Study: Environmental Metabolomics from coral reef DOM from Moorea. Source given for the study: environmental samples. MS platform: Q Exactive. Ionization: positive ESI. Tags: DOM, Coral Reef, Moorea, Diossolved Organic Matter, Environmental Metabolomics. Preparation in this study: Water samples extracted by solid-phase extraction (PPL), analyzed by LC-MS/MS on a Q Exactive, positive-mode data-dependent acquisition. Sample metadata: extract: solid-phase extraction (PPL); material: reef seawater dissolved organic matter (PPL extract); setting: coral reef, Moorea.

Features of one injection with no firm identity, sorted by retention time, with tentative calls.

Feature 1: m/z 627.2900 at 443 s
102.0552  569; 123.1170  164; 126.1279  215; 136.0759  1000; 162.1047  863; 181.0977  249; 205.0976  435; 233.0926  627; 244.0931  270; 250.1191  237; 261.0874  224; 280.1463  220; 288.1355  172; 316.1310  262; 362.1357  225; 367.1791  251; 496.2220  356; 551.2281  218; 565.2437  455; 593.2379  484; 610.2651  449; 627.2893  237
Low-mass fragments fit 136.0759 C8H10NO+, 126.1279 C8H16N+, 123.1170 C9H15+, 102.0552 C4H8NO2+.

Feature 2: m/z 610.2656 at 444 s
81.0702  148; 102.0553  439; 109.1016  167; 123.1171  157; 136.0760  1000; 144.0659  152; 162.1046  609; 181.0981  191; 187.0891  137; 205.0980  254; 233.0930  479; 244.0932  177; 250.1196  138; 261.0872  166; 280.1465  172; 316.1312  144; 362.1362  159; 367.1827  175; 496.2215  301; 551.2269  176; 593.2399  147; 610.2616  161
Low-mass fragments fit 144.0659 C6H10NO3+, 136.0760 C8H10NO+, 123.1171 C9H15+, 109.1016 C8H13+, 102.0553 C4H8NO2+, 81.0702 C6H9+.

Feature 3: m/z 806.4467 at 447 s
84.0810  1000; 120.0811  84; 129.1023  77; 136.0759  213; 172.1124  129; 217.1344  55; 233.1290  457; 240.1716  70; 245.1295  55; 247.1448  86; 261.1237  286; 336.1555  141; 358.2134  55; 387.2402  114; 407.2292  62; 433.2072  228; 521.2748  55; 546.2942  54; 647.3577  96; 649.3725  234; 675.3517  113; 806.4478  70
Low-mass fragments fit 172.1124 C12H14N+, 136.0759 C8H10NO+, 129.1023 C6H13N2O+, 120.0811 C8H10N+, 84.0810 C5H10N+.
